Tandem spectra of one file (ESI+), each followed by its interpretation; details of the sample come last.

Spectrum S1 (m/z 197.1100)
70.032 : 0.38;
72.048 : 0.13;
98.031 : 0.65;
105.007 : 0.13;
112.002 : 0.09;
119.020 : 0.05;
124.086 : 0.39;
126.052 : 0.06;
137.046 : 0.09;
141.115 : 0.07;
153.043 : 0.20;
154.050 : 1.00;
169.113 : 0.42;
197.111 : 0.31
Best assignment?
Formula: undetermined. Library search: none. tR 4.8 min.

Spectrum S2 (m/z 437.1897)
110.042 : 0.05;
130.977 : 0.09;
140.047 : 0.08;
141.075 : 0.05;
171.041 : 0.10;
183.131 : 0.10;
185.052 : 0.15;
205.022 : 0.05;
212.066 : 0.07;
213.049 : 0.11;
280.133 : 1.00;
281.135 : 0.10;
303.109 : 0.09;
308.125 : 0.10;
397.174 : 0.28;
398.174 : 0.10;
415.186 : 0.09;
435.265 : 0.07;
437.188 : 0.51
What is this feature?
Low-mass fragments fit 171.041 C6H7N2O4+. Candidate ion formulas, none certain: C19H30N2NaO8+, score 0.09. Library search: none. tR 4.9 min.

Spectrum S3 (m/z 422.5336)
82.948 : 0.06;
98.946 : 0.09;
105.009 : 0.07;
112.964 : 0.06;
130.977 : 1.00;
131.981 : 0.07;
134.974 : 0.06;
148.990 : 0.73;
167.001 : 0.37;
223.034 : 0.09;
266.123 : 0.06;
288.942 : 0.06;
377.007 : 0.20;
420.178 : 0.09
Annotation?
Reads as inorganic or metal-containing ion. tR 4.9 min.

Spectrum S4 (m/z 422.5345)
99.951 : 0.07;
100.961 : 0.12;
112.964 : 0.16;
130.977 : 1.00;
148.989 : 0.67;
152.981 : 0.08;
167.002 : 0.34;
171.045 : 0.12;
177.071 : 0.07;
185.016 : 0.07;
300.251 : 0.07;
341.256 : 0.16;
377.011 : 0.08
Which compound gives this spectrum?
Reads as inorganic or metal-containing ion. tR 5.0 min.

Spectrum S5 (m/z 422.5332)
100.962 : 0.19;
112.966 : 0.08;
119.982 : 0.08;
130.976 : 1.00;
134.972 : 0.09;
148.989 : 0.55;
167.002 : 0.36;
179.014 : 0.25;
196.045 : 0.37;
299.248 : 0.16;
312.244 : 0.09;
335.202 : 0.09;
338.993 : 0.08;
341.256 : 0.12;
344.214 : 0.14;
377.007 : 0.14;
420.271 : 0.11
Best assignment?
Reads as inorganic or metal-containing ion. tR 5.0 min.

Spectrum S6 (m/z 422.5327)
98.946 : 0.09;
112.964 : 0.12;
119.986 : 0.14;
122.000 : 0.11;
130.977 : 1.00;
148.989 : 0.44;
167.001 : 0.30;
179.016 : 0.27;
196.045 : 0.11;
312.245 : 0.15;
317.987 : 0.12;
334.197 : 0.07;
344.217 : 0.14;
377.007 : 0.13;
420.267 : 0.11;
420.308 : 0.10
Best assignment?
Reads as inorganic or metal-containing ion. A better scan would help confirm this. tR 5.1 min.

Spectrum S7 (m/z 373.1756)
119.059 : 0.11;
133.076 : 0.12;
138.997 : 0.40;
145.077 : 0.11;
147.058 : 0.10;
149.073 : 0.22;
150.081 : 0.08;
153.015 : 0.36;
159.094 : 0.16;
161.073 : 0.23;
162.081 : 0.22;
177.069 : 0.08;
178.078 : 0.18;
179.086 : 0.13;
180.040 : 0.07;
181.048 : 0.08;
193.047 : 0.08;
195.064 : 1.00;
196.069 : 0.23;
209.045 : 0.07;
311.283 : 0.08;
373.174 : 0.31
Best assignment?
Tentative composition C20H25N2O5+. Another ion of the same compound would help confirm this. tR 5.7 min.

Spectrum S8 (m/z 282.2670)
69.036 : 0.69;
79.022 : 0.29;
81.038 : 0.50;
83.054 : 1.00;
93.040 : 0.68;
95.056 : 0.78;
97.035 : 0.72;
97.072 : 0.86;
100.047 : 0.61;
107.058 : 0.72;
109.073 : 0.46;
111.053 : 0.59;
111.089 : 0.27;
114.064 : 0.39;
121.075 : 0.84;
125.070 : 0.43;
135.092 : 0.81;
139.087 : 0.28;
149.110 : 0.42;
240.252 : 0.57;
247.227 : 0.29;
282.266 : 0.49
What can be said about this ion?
Formula: undetermined. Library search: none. tR 6.0 min.

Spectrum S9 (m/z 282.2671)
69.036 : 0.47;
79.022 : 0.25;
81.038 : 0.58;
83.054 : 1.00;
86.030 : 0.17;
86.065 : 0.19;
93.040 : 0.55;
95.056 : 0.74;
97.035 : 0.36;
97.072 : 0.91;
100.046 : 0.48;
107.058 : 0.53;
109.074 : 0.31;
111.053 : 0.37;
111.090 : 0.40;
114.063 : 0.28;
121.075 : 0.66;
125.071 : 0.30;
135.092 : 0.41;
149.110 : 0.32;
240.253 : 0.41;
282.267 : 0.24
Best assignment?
Formula: undetermined. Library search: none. tR 6.0 min.

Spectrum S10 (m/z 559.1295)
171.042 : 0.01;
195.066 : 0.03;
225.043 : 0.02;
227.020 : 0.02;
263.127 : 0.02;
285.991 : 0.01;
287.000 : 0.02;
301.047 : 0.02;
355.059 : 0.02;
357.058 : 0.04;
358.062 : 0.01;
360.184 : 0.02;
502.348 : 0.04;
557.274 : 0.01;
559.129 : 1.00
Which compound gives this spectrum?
Tentative composition C26H25ClN6NaO3S+. A better scan would help confirm this. tR 6.2 min.
Fragment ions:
357.058 = C22H13O3S+
360.184 = C23H24N2O2+•
559.129 = C26H25ClN6NaO3S+ precursor
Chance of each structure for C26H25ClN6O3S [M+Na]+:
N#CCCN(C1CCCC1)S(=O)(=O)c1ccc(Nc2ncc3c(n2)-c2ccc(Cl)cc2NC(=O)C3)cc1, p=0.08
[C-]#[N+]CCN(C1CCCC1)S(=O)(=O)c1ccc(Nc2ncc3c(n2)-c2ccc(Cl)cc2NC(=O)C3)cc1, p=0.03
something else, p=0.89

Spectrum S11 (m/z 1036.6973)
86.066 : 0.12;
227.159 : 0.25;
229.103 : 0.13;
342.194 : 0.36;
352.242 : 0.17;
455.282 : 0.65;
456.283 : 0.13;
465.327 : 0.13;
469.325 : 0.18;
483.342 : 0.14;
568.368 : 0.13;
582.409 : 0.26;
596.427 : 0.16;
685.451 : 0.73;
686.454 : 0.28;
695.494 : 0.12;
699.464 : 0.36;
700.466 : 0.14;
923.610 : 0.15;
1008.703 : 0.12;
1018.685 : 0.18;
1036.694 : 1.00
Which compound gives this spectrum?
Precursor loses H2O to 1018.685, CO to 1008.703. Formula: undetermined. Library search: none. tR 6.3 min.

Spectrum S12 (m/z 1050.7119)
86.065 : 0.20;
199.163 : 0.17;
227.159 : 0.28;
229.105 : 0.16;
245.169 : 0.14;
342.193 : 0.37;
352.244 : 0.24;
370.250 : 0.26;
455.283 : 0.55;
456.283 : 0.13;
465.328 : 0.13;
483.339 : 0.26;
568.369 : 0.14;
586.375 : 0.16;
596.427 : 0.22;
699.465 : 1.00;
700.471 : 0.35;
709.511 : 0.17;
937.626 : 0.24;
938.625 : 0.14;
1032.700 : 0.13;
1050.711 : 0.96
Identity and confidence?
Precursor loses H2O to 1032.700. Formula: undetermined. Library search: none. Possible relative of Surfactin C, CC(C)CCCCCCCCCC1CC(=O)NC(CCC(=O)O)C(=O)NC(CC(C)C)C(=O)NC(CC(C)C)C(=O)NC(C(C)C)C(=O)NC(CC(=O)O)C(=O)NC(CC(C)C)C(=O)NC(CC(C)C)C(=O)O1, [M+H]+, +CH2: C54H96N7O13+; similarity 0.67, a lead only. tR 6.4 min.

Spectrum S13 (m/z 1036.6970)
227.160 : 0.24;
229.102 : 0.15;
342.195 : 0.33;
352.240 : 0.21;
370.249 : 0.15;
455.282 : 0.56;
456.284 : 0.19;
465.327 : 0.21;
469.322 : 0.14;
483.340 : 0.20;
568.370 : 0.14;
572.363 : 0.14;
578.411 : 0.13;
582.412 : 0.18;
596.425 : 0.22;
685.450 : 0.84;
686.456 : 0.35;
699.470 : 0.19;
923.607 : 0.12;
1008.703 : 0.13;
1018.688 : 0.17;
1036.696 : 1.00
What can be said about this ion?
Tentative composition C53H94N7O13+. Another ion of the same compound would help confirm this. tR 6.4 min.
Fragment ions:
342.195 = C20H26N2O3+•
352.240 = C24H32O2+•
370.249 = C22H32N3O2+
483.340 = C21H47N4O8+
578.411 = C27H56N5O8+
1036.696 = C53H94N7O13+ precursor

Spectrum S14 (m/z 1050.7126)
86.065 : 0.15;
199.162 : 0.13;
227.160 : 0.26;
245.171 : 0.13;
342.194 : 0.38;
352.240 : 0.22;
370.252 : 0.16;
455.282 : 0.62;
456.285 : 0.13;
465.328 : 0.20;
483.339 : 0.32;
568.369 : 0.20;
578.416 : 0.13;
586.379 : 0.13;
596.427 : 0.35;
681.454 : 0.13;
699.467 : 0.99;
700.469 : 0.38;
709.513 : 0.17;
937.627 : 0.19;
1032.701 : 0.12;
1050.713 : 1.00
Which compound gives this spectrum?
Precursor loses H2O to 1032.701. Formula: undetermined. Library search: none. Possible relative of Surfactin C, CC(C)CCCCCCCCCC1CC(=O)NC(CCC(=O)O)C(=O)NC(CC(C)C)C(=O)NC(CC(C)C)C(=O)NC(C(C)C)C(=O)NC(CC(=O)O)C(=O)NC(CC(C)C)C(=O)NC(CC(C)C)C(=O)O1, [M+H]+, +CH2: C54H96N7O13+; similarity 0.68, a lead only. tR 6.5 min.

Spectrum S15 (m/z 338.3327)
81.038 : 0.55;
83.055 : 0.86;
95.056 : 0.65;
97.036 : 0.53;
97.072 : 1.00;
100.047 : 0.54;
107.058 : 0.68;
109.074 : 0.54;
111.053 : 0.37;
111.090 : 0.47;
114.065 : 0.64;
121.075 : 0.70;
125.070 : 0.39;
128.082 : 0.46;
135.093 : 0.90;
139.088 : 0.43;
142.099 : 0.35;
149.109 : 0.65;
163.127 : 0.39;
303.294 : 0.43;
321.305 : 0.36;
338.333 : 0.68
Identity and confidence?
Precursor loses NH3 to 321.305, H2O + NH3 to 303.294. Low-mass fragments fit 128.082 C5H10N3O+. Formula: undetermined. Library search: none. tR 6.8 min.

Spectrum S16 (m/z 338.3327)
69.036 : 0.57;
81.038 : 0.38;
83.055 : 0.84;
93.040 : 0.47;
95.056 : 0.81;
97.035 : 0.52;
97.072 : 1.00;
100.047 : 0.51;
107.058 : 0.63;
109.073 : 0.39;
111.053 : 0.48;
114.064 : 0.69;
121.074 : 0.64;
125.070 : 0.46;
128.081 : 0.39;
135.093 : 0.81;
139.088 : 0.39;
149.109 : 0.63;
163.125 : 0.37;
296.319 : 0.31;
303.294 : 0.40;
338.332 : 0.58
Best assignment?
Low-mass fragments fit 128.081 C5H10N3O+, 125.070 C6H9N2O+. Formula: undetermined. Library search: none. tR 6.8 min.

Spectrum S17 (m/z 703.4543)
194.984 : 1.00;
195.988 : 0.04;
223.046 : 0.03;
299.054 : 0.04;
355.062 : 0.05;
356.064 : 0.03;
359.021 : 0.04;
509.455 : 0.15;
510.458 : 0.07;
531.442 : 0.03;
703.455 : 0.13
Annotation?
Tentative composition C35H69NaO10P+. tR 6.8 min.

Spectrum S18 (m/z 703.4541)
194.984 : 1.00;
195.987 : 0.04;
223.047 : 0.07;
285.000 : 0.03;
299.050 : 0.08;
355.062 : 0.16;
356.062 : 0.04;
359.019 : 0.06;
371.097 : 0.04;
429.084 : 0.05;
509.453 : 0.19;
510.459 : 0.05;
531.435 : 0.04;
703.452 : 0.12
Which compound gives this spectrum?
Tentative composition C35H69NaO10P+. tR 6.9 min.
Fragment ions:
509.453 = C30H62NaO4+
703.452 = C35H69NaO10P+ precursor

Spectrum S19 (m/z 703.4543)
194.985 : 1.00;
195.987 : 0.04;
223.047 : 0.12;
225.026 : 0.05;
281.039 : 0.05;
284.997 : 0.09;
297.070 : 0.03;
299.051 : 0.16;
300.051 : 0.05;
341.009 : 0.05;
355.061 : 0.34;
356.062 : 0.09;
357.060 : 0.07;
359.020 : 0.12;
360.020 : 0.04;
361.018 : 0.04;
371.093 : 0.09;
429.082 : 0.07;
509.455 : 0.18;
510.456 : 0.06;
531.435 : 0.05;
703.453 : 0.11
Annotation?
Tentative composition C35H69NaO10P+. tR 6.9 min.
Fragment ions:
284.997 = C5H11NaO10P+
299.051 = C7H17NaO9P+
703.453 = C35H69NaO10P+ precursor

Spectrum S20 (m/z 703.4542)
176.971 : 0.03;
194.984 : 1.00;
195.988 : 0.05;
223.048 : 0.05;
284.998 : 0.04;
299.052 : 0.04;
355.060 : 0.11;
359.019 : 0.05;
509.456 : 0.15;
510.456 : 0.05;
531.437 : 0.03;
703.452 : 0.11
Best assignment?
Tentative composition C35H69NaO10P+. tR 7.0 min.

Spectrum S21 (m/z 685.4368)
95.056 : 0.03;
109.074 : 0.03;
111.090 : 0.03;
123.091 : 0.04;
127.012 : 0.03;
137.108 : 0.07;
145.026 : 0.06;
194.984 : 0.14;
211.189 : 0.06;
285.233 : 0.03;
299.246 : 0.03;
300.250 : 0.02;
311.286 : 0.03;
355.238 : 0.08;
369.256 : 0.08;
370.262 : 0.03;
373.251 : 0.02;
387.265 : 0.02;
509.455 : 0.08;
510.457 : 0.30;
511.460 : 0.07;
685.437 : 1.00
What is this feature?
Composition C42H63NaO4P+; not identified further. Another ion of the same compound would help confirm this. tR 7.0 min.

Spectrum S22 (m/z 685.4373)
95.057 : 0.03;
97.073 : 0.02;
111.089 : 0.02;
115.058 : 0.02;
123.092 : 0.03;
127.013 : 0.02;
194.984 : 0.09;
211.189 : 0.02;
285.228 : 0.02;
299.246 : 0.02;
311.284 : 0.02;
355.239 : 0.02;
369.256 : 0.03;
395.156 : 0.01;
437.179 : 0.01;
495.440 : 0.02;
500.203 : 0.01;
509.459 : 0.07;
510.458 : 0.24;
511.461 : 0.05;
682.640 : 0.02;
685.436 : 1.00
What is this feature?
Composition C42H63NaO4P+; not identified further. Another ion of the same compound would help confirm this. tR 7.0 min.

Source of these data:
Sample origin: Micrococcus sp.
Instrument: impact HD
Study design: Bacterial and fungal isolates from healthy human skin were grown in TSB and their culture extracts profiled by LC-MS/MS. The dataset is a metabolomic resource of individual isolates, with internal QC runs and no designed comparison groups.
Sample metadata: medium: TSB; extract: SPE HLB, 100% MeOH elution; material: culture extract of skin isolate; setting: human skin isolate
Study: Human Skin Microbiome Isolates
